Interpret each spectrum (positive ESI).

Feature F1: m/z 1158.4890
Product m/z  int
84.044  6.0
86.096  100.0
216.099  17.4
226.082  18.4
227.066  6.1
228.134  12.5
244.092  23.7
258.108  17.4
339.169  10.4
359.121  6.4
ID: Small ions: 86.096 C5H12N+, 84.044 C4H6NO+. Retention time: 154 s.

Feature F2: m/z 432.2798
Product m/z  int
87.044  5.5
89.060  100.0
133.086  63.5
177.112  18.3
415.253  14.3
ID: Likely Nonaethylene glycol, OCCOCCOCCOCCOCCOCCOCCOCCOCCO (C18H38O10, [M+NH4]+). (p = 0.88). Retention time: 156 s.
Candidates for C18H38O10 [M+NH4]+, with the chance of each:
- Nonaethylene glycol, OCCOCCOCCOCCOCCOCCOCCOCCOCCO: 88%
- not listed: 12%
Fragment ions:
- 87.044 C4H7O2+
- 89.060 C4H9O2+
- 133.086 C6H13O3+
- 177.112 C8H17O4+
- 415.253 C18H39O10+ (loss of NH3)

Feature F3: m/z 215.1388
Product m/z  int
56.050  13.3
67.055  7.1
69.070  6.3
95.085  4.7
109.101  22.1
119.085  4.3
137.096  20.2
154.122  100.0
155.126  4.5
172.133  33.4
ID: Likely Dethiobiotin, CC1NC(=O)NC1CCCCCC(=O)O (C10H18N2O3, [M+H]+). (p = 0.78). Retention time: 155 s.
Candidates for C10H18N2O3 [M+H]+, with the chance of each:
- Dethiobiotin, CC1NC(=O)NC1CCCCCC(=O)O: 78%
- not listed: 22%
Fragment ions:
- 56.050 C3H6N+ (loss of C7H13NO3)
- 67.055 C5H7+ (loss of C5H12N2O3)
- 69.070 C5H9+ (loss of C5H10N2O3)
- 95.085 C7H11+ (loss of C3H8N2O3)
- 109.101 C8H13+ (loss of C2H6N2O3)
- 119.085 C9H11+ (loss of CH8N2O3)
- 137.096 C9H13O+ (loss of CH6N2O2)
- 154.122 C9H16NO+ (loss of CH3NO2)
- 172.133 C9H18NO2+ (loss of HNCO)

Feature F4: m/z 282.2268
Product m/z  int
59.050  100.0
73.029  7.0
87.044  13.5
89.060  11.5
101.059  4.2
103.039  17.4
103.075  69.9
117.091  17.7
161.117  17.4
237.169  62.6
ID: Best ion formula, uncertain: C13H32NO5+. Class: Organooxygen compounds. (p = 0.70). Retention time: 145 s.
Fragment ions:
- 59.050 C3H7O+
- 73.029 C3H5O2+
- 87.044 C4H7O2+ (loss of C9H25NO3)
- 89.060 C4H9O2+ (loss of C9H23NO3)
- 101.059 C5H9O2+ (loss of C8H23NO3)
- 103.039 C4H7O3+ (loss of C9H25NO2)
- 103.075 C5H11O2+ (loss of C8H21NO3)
- 117.091 C6H13O2+ (loss of C7H19NO3)
- 237.169 C11H25O5+ (loss of C2H7N)

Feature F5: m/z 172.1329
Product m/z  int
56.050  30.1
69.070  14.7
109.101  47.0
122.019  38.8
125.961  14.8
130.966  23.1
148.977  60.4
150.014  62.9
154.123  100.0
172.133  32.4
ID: Ion C9H18NO2+, likely [M+H]+ of C9H17NO2; structure open. (p = 0.79). Retention time: 156 s.
Candidates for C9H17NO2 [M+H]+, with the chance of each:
- gabapentin, NCC1(CC(=O)O)CCCCC1: 34%
- not listed: 66%
Fragment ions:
- 56.050 C3H6N+ (loss of C6H12O2)
- 69.070 C5H9+ (loss of C4H9NO2)
- 109.101 C8H13+ (loss of CH5NO2)
- 154.123 C9H16NO+ (loss of H2O)
- 172.133 C9H18NO2+ (precursor)

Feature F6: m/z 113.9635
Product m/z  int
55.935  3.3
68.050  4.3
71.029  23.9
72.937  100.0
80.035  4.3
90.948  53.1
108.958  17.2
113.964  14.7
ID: Reads as iron adduct ion (FeC2H4NO+). (p = 0.97). Retention time: 155 s.

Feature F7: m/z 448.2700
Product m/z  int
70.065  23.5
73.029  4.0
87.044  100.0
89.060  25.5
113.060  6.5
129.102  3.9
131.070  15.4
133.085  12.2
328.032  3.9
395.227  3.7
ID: Formula candidates: C25H38NO6+ (71% of fragment height). Small ions: 131.070 C6H11O3+, 113.060 C6H9O2+, 89.060 C4H9O2+, 87.044 C4H7O2+, 70.065 C4H8N+. Retention time: 149 s.

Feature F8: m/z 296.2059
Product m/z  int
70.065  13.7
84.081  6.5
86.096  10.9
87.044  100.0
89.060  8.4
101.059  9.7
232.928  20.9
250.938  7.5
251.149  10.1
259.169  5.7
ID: Ion C13H30NO6+, likely [M+NH4]+ of C13H26O6; structure open. This scan alone may not settle the call. (p = 0.71). Retention time: 148 s.
Fragment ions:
- 87.044 C4H7O2+
- 89.060 C4H9O2+
- 101.059 C5H9O2+ (loss of C8H21NO4)
- 251.149 C11H23O6+ (loss of C2H7N)

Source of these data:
Organism: Homo sapiens
Instrument: Q Exactive
Preparation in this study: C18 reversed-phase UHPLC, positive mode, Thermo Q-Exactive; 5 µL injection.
Time: 19:00
Method: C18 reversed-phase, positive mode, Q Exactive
Project: SEED - - part 1 Jan 2018
Tags: SEED, Human
